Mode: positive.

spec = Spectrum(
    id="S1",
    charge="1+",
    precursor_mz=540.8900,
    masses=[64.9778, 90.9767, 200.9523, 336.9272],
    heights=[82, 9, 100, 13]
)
Reads as inorganic or metal-containing ion. Estimated probability 0.80. It comes off at 147 s.

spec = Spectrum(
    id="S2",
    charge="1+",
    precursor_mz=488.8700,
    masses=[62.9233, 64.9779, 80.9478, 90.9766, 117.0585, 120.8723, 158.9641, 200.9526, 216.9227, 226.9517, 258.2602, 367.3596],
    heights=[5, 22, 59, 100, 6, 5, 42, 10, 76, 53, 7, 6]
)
Reads as inorganic or metal-containing ion. Estimated probability 0.80. It comes off at 151 s.

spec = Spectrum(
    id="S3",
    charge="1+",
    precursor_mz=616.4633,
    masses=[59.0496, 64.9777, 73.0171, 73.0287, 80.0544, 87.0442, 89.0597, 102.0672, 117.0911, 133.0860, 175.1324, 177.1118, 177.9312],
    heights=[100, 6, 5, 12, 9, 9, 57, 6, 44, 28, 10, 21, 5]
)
Tentatively PPG (10), CC(O)COC(C)COC(C)COC(C)COC(C)COC(C)COC(C)COC(C)COC(C)COC(C)CO (C30H62O11, [M+NH4]+). Estimated probability 0.58. It comes off at 143 s.
Ranked candidates for C30H62O11 [M+NH4]+: PPG (10), CC(O)COC(C)COC(C)COC(C)COC(C)COC(C)COC(C)COC(C)COC(C)COC(C)CO (0.58); none of these (0.42)
Peak formulas, by exact mass: 177.1118 = C8H17O4+; 175.1324 = C9H19O3+; 133.0860 = C6H13O3+; 117.0911 = C6H13O2+; 89.0597 = C4H9O2+; 87.0442 = C4H7O2+; 73.0287 = C3H5O2+; 59.0496 = C3H7O+

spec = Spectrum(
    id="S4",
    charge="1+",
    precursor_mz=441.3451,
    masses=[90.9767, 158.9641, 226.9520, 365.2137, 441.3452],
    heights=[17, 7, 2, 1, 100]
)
The ion is C26H46N2NaO2+. Another ion of the same compound would help confirm this. It comes off at 142 s.

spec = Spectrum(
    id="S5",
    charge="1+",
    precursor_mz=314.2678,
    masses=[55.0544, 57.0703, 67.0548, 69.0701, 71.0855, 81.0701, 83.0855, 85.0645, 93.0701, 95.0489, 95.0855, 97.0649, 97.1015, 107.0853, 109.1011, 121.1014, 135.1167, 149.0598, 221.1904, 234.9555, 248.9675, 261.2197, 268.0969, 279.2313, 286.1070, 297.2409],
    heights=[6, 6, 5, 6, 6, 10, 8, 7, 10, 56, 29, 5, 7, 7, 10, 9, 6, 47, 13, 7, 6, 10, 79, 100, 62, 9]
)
Precursor loses H2O + NH3 to 279.2313. No confident formula. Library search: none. It comes off at 141 s.

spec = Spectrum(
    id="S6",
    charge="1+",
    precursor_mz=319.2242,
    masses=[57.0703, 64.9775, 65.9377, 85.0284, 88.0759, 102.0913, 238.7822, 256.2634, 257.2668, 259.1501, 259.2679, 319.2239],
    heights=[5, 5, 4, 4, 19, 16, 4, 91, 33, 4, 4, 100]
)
No confident formula. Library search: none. It comes off at 138 s.

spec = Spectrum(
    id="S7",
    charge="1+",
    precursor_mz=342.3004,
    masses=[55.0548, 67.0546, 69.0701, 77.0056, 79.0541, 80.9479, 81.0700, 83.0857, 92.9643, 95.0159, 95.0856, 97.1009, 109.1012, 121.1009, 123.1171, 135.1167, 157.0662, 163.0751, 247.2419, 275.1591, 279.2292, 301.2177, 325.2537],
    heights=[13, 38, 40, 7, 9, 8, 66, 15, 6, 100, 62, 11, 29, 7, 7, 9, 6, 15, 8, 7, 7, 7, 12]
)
The ion is C20H40NO3+. Estimated probability 0.95. It comes off at 148 s.
Peak formulas, by exact mass: 247.2419 = C18H31+ (C2H9NO3 lost); 135.1167 = C10H15+; 123.1171 = C9H15+; 121.1009 = C9H13+; 109.1012 = C8H13+; 97.1009 = C7H13+; 95.0856 = C7H11+; 83.0857 = C6H11+; 81.0700 = C6H9+; 79.0541 = C6H7+; 69.0701 = C5H9+; 67.0546 = C5H7+; 55.0548 = C4H7+

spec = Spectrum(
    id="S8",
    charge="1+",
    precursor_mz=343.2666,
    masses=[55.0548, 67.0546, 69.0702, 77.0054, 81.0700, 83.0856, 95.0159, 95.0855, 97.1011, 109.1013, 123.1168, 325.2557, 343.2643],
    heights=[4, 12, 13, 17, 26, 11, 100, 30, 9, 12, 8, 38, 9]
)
Best ion formula, uncertain: C20H39O2S+. Estimated probability 0.62. It comes off at 142 s.
Ranked candidates for C20H38O2S [M+H]+: CCCCCC=CCC=CCCCCCCCCS(=O)CCO (in silico) (0.16); none of these (0.84)
Peak formulas, by exact mass: 343.2643 = C20H39O2S+ precursor; 325.2557 = C20H37OS+ (H2O lost); 123.1168 = C9H15+; 109.1013 = C8H13+; 97.1011 = C7H13+; 95.0855 = C7H11+; 95.0159 = C2H7O2S+; 83.0856 = C6H11+; 81.0700 = C6H9+; 77.0054 = C2H5OS+; 69.0702 = C5H9+; 67.0546 = C5H7+; 55.0548 = C4H7+

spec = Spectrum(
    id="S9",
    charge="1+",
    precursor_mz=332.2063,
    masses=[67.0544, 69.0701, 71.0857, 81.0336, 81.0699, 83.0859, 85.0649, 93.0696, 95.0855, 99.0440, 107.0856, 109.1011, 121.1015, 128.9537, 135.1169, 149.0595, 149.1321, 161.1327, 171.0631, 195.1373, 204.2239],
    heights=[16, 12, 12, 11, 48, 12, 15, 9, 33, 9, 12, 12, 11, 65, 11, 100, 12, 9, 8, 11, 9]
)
No confident formula. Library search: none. It comes off at 141 s.

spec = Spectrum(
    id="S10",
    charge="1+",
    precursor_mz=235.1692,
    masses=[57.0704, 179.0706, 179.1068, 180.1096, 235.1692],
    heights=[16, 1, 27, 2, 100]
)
Tentatively 3,5-Ditert-butyl-4-hydroxybenzaldehyde, CC(C)(C)c1cc(C=O)cc(C(C)(C)C)c1O or a related isomer (C15H22O2, [M+H]+). Estimated probability 0.56. It comes off at 152 s.
Ranked candidates for C15H22O2 [M+H]+: 3,5-Ditert-butyl-4-hydroxybenzaldehyde, CC(C)(C)c1cc(C=O)cc(C(C)(C)C)c1O (0.35); 3,5-Di-tert-butylsalicylaldehyde, CC(C)(C)c1cc(C=O)c(O)c(C(C)(C)C)c1 (0.19); 3,5-Di-tert-butylbenzoic acid, CC(C)(C)c1cc(C(=O)O)cc(C(C)(C)C)c1 (0.03); none of these (0.43)
Peak formulas, by exact mass: 235.1692 = C15H23O2+ precursor; 179.1068 = C11H15O2+ (C4H8 lost); 57.0704 = C4H9+

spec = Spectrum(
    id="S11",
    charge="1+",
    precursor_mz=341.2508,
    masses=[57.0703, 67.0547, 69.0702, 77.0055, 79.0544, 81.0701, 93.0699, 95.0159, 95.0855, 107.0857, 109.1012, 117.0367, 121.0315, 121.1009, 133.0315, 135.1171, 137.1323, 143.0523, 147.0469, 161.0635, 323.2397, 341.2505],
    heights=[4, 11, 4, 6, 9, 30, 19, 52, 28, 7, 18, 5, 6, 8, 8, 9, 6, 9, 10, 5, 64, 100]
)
Precursor loses H2O to 323.2397. Formula candidates: C20H37O2S+ (100% of fragment height). Assuming C20H37O2S+: assigned ions: 323.2397 C20H35OS+, 161.0635 C7H13O2S+, 147.0469 C6H11O2S+, 143.0523 C7H11OS+, 137.1323 C10H17+, 135.1171 C10H15+, 133.0315 C5H9O2S+, 121.1009 C9H13+, 121.0315 C4H9O2S+, 117.0367 C5H9OS+, 109.1012 C8H13+, 107.0857 C8H11+, 95.0855 C7H11+, 95.0159 C2H7O2S+, 93.0699 C7H9+, 81.0701 C6H9+, 79.0544 C6H7+, 77.0055 C2H5OS+, 69.0702 C5H9+, 67.0547 C5H7+, 57.0703 C4H9+. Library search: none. It comes off at 147 s.

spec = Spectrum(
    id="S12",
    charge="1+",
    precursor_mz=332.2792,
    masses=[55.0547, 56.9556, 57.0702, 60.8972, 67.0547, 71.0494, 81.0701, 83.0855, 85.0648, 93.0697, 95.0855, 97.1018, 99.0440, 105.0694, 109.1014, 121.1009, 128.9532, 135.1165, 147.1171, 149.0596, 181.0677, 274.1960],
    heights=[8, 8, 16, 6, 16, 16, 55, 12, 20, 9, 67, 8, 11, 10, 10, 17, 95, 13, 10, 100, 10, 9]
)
Best ion formula, uncertain: C18H38NO4+. Estimated probability 0.75. It comes off at 144 s.
Peak formulas, by exact mass: 147.1171 = C11H15+; 135.1165 = C10H15+; 121.1009 = C9H13+; 109.1014 = C8H13+; 105.0694 = C8H9+; 99.0440 = C5H7O2+; 97.1018 = C7H13+; 95.0855 = C7H11+; 93.0697 = C7H9+; 85.0648 = C5H9O+; 83.0855 = C6H11+; 81.0701 = C6H9+; 71.0494 = C4H7O+; 67.0547 = C5H7+; 57.0702 = C4H9+; 55.0547 = C4H7+

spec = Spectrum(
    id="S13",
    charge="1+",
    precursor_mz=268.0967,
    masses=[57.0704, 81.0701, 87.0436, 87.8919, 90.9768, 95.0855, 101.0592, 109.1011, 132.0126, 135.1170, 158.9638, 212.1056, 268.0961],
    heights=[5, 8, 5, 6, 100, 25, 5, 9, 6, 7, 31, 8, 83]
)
No confident formula. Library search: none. It comes off at 145 s.

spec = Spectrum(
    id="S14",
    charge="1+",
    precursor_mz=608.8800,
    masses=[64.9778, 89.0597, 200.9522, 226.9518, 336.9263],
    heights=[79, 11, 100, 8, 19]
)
Reads as inorganic or metal-containing ion. Estimated probability 0.80. It comes off at 150 s.

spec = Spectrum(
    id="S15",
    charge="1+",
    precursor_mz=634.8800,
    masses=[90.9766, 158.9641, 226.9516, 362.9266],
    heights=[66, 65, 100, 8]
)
Reads as inorganic or metal-containing ion. Estimated probability 0.80. It comes off at 151 s.

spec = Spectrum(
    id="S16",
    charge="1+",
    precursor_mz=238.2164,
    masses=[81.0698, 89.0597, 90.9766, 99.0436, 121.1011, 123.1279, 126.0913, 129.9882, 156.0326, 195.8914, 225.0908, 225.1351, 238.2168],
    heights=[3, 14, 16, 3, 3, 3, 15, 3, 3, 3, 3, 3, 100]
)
No confident formula. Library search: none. It comes off at 149 s.

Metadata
Acquired on: Q Exactive
Study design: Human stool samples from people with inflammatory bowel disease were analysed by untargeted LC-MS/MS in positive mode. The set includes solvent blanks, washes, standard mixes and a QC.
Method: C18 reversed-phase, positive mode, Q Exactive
Run type: blank
Study: SEED - Hyperbaric
